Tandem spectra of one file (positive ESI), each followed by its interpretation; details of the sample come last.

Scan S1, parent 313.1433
- very strong: 149.0225 [C8H5O3+],91.0545 [C7H7+]
- strong: 313.1448 [C19H21O4+ (precursor)]
- medium: 205.0848 [C12H13O3+]
- weak: 239.0683,65.0424,205.1101
Annotation: [M+H]+ of C19H20O4; probably Benzyl butyl phthalate, CCCCOC(=O)c1ccccc1C(=O)OCc1ccccc1 or a near isomer. Confidence 0.81. tR 445 s.
Structure candidates for C19H20O4 [M+H]+, most likely first: Benzyl butyl phthalate, CCCCOC(=O)c1ccccc1C(=O)OCc1ccccc1 0.45 | other 0.55

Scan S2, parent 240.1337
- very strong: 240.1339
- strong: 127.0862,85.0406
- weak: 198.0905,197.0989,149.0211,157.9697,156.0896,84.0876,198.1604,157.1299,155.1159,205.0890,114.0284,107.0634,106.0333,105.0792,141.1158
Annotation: Low-mass fragments fit 85.0406 C3H5N2O+. Candidate ion formulas, none certain: C11H18N3O3+ 0.16. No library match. tR 447 s.

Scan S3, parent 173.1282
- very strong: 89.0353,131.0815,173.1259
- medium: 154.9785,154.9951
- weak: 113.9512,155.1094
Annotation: Precursor loses C3H6 to 131.0815. Low-mass fragments fit 131.0815 C5H11N2O2+. Candidate ion formulas, none certain: C8H17N2O2+ 0.43. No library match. tR 450 s.

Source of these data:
Sample origin: Homo sapiens
Material: plasma
Study: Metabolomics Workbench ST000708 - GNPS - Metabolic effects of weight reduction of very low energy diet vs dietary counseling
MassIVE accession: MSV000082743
